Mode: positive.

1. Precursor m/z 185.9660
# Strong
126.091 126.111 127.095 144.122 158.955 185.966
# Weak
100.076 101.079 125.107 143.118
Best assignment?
Losses from the precursor: HCN to 158.955. RT 8.0 min.

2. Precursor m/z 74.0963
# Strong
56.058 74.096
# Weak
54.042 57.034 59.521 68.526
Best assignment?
Composition C4H12N+; not identified further. RT 8.0 min.

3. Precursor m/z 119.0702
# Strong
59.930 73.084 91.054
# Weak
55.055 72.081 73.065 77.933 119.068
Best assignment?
Best ion formula, uncertain: C5H11O3+. Another ion of the same compound would help confirm this. Some main peaks are unassigned, so the spectrum may be mixed. RT 8.0 min.

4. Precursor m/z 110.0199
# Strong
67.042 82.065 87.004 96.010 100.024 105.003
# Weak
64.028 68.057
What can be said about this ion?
Probably not a sample metabolite as such: magnesium adduct ion, MgC2H4N3O+. A better scan would help confirm this. Confidence 0.90. RT 8.0 min.

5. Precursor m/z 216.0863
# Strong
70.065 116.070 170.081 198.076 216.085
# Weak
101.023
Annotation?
Likely Succinyl-L-proline, O=C(O)CCC(=O)N1CCCC1C(=O)O (C9H13NO5, [M+H]+). Confidence 0.76. RT 8.0 min.
Peak formulas, by exact mass: m/z 216.085 precursor; m/z 198.076 C9H12NO4+ (H2O lost); m/z 170.081 C8H12NO3+ (CH2O2 lost); m/z 116.070 C5H10NO2+ (*N1CCCC1C(=O)O); m/z 101.023 C4H5O3+ (*C(=O)CCC(=O)O); m/z 70.065 C4H8N+ pyrrolinium (proline/pyrrolidine immonium)
Ranked candidates for C9H13NO5 [M+H]+: Succinyl-L-proline, O=C(O)CCC(=O)N1CCCC1C(=O)O 0.76; none of these 0.24

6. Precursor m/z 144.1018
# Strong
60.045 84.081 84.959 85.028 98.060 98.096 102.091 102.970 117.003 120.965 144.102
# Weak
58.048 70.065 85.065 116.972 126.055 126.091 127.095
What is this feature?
Composition C7H14NO2+; not identified further. Confidence 0.92. RT 8.0 min.
Peak formulas, by exact mass: m/z 144.102 precursor; m/z 126.091 C7H12NO+ (H2O lost); m/z 102.091 C5H12NO+ (C2H2O lost); m/z 98.096 C6H12N+ (CH2O2 lost); m/z 98.060 C5H8NO+ (C2H6O lost); m/z 85.065 C5H9O+ (C2H5NO lost); m/z 85.028 C4H5O2+ (C3H9N lost); m/z 84.081 C5H10N+ (C2H4O2 lost); m/z 70.065 C4H8N+ (C3H6O2 lost); m/z 60.045 C2H6NO+ (C5H8O lost)

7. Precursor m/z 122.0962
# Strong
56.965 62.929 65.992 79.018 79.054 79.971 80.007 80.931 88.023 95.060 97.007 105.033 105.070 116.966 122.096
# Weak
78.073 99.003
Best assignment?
Composition C8H12N+; not identified further. RT 8.0 min.

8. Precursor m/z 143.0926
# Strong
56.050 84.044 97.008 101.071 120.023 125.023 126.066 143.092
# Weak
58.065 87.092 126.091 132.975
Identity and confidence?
Best ion formula, uncertain: C5H11N4O+. Confidence 0.81. RT 8.0 min.
Peak formulas, by exact mass: m/z 143.092 precursor; m/z 126.066 C5H8N3O+ (NH3 lost); m/z 101.071 C4H9N2O+ (CH2N2 lost); m/z 87.092 C4H11N2+ (CN2O lost); m/z 84.044 C4H6NO+ (CH5N3 lost); m/z 58.065 C3H8N+ (C2H3N3O lost); m/z 56.050 C3H6N+ (C2H5N3O lost)

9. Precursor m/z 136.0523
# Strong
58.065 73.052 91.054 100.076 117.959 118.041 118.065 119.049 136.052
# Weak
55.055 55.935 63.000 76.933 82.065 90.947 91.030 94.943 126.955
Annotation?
Losses from the precursor: H2O to 118.041, HCl to 100.076. By mass alone: 100.076 C5H10NO+, 91.054 C7H7+, 58.065 C3H8N+, 55.055 C4H7+. RT 8.0 min.

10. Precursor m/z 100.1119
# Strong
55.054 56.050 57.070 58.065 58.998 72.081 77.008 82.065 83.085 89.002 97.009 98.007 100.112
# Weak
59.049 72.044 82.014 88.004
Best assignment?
Ion C6H14N+, likely [M+H]+ of C6H13N; structure open. Confidence 0.80. RT 8.1 min.
Peak formulas, by exact mass: m/z 100.112 precursor; m/z 83.085 C6H11+ (NH3 lost); m/z 72.081 C4H10N+ (C2H4 lost); m/z 58.065 C3H8N+ (C3H6 lost); m/z 57.070 C4H9+ (C2H5N lost); m/z 56.050 C3H6N+ (C3H8 lost); m/z 55.054 C4H7+ (C2H7N lost)

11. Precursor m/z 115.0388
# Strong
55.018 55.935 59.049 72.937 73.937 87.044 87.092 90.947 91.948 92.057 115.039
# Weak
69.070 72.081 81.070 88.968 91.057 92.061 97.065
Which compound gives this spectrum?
Composition C5H7O3+; not identified further. A better scan would help confirm this. Some main peaks are unassigned, so the spectrum may be mixed. RT 8.1 min.

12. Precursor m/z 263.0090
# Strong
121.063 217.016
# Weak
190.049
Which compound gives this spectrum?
Candidate ion formulas, none certain: C8H9Cl2N4O2+ 0.21. RT 8.1 min.

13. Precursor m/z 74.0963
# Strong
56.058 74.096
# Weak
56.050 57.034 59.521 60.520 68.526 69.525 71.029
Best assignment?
Best ion formula, uncertain: C4H12N+. RT 8.1 min.

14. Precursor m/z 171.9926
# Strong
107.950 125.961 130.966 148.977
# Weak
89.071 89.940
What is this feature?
Likely inorganic or metal-containing ion. Confidence 0.80. RT 8.1 min.

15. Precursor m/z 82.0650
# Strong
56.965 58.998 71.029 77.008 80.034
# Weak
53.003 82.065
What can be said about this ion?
Composition C5H8N+; not identified further. Another ion of the same compound would help confirm this. Some main peaks are unassigned, so the spectrum may be mixed. RT 8.1 min.

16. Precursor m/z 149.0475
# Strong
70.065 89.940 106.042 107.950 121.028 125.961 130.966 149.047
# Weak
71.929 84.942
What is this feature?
Losses from the precursor: HNCO to 106.042. By mass alone: 70.065 C4H8N+. RT 8.1 min.

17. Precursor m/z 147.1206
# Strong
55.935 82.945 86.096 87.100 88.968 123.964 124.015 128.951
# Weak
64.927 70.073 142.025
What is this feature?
Composition C7H16NO2+; not identified further. The selected precursor is its M+1 isotope peak. RT 8.1 min.

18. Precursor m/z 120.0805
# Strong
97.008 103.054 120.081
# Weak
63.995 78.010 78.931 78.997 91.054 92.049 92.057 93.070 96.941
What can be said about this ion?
Composition C8H10N+; not identified further. Possibly formed in the source. RT 8.1 min.

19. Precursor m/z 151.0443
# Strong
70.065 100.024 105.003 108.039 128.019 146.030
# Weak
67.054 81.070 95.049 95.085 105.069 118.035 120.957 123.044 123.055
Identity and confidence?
Losses from the precursor: HNCO to 108.039, C2H6O to 105.003. RT 8.2 min.

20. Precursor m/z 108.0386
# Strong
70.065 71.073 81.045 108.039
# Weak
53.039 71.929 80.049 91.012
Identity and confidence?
Best ion formula, uncertain: C4H9ClN+. The selected precursor is its M+2 isotope peak. Confidence 0.56. RT 8.2 min.

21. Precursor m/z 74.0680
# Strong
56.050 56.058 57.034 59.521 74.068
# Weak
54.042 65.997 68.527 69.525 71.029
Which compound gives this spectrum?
Composition C4H9O+; not identified further. The selected precursor is its M+1 isotope peak. RT 8.2 min.

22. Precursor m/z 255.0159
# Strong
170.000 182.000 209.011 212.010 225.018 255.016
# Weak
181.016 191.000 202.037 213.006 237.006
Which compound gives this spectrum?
Ion C10H8ClN2O4+, likely [M+H]+ of C10H7ClN2O4; structure open. Confidence 0.89. RT 8.2 min.
Peak formulas, by exact mass: m/z 255.016 precursor; m/z 237.006 C10H6ClN2O3+ (H2O lost); m/z 213.006 C8H6ClN2O3+ (C2H2O lost); m/z 212.010 C9H7ClNO3+ (HNCO lost); m/z 209.011 C9H6ClN2O2+ (CH2O2 lost); m/z 191.000 C9H4ClN2O+ (CH2O2 + H2O lost); m/z 182.000 C8H5ClNO2+ (C2H3NO2 lost); m/z 181.016 C8H6ClN2O+ (C2H2O3 lost); m/z 170.000 C7H5ClNO2+ (C3H3NO2 lost)

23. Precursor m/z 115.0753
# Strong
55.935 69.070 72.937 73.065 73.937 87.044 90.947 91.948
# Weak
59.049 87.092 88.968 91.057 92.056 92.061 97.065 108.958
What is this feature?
Ion C6H11O2+, likely [M+H]+ of C6H10O2; structure open. Some main peaks are unassigned, so the spectrum may be mixed. RT 8.2 min.

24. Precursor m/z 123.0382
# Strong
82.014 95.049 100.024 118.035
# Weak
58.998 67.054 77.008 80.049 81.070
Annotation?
Unknown. RT 8.2 min.

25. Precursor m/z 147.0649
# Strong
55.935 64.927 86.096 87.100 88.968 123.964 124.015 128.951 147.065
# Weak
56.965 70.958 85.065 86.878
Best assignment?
By mass alone: 85.065 C5H9O+. RT 8.2 min.

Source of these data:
Organism: Homo sapiens
Preparation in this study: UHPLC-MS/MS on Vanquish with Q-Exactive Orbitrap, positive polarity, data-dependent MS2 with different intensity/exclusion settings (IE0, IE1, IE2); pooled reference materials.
Material: serum (reference material SRM 971)
Method: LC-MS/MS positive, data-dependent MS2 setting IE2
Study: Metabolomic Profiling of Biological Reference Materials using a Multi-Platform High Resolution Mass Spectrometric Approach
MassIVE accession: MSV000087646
